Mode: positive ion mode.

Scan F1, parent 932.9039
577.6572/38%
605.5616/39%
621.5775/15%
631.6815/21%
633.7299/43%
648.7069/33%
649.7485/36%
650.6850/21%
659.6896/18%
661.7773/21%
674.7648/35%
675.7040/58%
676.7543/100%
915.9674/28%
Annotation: Tentative composition C60H118NO5+. A better scan would help confirm this. Retention 73.5 min.

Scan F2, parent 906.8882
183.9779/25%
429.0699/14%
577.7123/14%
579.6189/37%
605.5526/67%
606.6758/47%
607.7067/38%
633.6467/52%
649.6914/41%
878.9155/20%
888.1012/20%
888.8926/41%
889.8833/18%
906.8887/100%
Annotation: Tentative composition C58H116NO5+. A better scan would help confirm this. Retention 73.6 min.

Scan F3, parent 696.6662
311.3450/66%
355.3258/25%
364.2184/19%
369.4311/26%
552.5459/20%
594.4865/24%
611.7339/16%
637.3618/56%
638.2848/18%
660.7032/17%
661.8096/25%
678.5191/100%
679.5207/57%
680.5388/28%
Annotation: Tentative composition C47H86NO2+. A better scan would help confirm this. Retention 73.6 min.

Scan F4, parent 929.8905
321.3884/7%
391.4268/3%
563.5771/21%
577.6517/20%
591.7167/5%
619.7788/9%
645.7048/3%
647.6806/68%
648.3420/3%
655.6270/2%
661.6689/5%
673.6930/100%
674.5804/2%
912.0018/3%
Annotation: Tentative composition C61H117O5+. Much of the strong signal is not assigned to this ion. Retention 73.6 min.

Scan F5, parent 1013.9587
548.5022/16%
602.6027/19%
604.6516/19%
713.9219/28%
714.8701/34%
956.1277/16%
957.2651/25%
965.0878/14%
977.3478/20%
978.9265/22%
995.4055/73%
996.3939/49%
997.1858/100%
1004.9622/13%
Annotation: Tentative composition C65H125N2O5+. Another ion of the same compound would help confirm this. Retention 73.7 min.

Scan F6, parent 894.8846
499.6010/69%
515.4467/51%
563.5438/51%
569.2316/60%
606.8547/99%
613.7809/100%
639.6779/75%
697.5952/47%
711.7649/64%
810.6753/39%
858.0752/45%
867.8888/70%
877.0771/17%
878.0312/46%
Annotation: Tentative composition C57H116NO5+. A better scan would help confirm this. Retention 73.7 min.

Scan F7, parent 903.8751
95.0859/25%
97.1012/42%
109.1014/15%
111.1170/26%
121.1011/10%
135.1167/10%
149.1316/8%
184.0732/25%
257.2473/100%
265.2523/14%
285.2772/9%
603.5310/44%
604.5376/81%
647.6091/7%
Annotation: Tentative composition C59H115O5+. Retention 73.7 min.

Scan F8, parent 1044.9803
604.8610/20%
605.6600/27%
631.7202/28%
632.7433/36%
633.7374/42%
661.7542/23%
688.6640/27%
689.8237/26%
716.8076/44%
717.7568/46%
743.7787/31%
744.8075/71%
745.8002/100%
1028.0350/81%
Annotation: Tentative composition C67H128NO6+. The selected precursor is its M+2 isotope peak. Retention 73.8 min.

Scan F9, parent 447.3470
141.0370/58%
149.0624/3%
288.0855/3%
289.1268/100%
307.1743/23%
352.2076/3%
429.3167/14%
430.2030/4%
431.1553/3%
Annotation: Tentative composition C28H47O4+. A better scan would help confirm this. Much of the strong signal is not assigned to this ion. Retention 73.8 min.

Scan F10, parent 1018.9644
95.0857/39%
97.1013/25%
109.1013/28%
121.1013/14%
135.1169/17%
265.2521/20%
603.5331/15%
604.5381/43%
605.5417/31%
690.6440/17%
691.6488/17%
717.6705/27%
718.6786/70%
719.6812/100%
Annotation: The ion is C65H126NO6+. Class: Glycerolipids. The selected precursor is its M+2 isotope peak. Retention 73.8 min.

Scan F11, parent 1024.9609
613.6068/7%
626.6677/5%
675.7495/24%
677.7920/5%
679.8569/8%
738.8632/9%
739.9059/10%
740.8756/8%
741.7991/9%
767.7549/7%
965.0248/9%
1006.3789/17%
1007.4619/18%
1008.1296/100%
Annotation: Tentative composition C67H126NO5+. Another ion of the same compound would help confirm this. Retention 73.9 min.

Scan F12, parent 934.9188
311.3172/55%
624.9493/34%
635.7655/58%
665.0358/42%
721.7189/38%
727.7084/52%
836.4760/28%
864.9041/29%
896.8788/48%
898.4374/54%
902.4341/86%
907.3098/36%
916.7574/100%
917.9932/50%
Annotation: Tentative composition C60H120NO5+. A better scan would help confirm this. Retention 73.9 min.

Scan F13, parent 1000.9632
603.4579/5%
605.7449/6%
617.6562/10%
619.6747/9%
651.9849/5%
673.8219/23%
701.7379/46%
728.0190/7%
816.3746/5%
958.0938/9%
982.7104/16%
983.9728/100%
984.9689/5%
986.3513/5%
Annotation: C65H126NO5+; most likely C65H125NO5 as [M+H]+. No structure assigned. Retention 74.0 min.

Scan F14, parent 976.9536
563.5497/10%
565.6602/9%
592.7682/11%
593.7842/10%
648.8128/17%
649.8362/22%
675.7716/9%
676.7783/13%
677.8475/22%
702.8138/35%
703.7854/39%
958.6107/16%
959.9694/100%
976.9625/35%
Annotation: Tentative composition C63H124NO5+. The selected precursor is its M+2 isotope peak. Retention 74.1 min.

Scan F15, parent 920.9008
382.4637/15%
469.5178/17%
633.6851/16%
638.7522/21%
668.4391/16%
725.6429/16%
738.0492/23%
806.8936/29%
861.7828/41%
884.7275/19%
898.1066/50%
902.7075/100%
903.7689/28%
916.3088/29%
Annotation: Tentative composition C59H118NO5+. A better scan would help confirm this. Retention 74.1 min.

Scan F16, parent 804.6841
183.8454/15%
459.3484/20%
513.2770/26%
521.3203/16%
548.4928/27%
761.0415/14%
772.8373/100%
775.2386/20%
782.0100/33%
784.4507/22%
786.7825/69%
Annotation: Tentative composition C46H95NO7P+. A better scan would help confirm this. Retention 74.1 min.

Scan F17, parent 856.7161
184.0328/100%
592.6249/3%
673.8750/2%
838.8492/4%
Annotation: Tentative composition C50H99NO7P+. A better scan would help confirm this. Retention 74.2 min.

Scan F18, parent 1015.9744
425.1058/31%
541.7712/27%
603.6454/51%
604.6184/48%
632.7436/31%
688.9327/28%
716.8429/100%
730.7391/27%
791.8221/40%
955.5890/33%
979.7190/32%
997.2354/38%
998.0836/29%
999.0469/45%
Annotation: Tentative composition C65H127N2O5+. Another ion of the same compound would help confirm this. Retention 74.2 min.

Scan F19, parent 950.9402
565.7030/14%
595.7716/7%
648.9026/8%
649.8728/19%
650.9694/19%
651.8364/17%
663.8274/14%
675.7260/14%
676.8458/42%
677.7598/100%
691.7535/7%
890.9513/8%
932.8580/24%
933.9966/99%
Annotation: Tentative composition C61H122NO5+. The selected precursor is its M+2 isotope peak. Retention 74.2 min.

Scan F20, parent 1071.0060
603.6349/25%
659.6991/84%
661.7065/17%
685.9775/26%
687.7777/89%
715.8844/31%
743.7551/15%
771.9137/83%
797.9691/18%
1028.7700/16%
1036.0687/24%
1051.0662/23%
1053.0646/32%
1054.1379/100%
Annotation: Tentative composition C69H132NO6+. Retention 74.2 min.

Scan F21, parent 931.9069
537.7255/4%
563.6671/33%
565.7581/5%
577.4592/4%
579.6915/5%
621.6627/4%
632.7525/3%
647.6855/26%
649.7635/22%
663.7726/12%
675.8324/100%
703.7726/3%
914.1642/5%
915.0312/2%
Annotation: Tentative composition C61H119O5+. Another ion of the same compound would help confirm this. Retention 74.3 min.

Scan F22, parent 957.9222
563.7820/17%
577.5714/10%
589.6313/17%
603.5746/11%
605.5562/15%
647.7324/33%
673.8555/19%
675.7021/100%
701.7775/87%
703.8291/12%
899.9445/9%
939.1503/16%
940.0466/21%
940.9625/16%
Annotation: Tentative composition C63H121O5+. Retention 74.3 min.

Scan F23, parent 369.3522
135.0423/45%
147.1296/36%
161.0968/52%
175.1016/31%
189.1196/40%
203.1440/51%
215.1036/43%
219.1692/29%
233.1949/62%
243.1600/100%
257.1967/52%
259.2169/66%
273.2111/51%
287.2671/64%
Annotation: The ion is C27H45+. A better scan would help confirm this. Much of the strong signal is not assigned to this ion. Retention 74.4 min.

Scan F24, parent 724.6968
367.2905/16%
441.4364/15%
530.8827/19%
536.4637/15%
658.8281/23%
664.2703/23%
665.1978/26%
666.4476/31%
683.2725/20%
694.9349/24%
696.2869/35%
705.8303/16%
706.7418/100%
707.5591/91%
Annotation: Tentative composition C49H90NO2+. A better scan would help confirm this. Retention 74.4 min.

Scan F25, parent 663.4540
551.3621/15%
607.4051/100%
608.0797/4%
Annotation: The ion is C42H64O4P+. A better scan would help confirm this. Retention 74.5 min.

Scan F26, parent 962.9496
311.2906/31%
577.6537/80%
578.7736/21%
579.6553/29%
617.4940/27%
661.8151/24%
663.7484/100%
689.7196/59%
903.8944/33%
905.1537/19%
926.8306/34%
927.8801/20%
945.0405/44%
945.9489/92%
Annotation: Tentative composition C62H124NO5+. A better scan would help confirm this. Retention 74.5 min.

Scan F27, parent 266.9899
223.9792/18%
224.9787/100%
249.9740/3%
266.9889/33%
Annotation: Likely inorganic or metal-containing ion. Retention 74.5 min.

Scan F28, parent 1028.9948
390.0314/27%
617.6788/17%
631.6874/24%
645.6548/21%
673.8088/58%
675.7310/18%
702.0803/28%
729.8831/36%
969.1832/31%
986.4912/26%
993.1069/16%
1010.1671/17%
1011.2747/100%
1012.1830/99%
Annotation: Tentative composition C67H130NO5+. A better scan would help confirm this. Retention 74.6 min.

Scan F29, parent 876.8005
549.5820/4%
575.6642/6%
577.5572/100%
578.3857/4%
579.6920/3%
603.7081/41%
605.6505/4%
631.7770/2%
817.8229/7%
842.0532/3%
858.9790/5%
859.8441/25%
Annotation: Tentative composition C55H106NO6+. Retention 74.7 min.

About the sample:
Organism: Homo sapiens
Mass spectrometer: LTQ Orbitrap Velos
Sample: method: lipidomics LC-MS/MS, positive mode, C18 column, LTQ Orbitrap Velos; extract: MPLEx chloroform/methanol, organic phase (lipids); time: 12 h; material: cultured lung cells, lipid extract; strain: Calu-3; treatment: mock infection
Title: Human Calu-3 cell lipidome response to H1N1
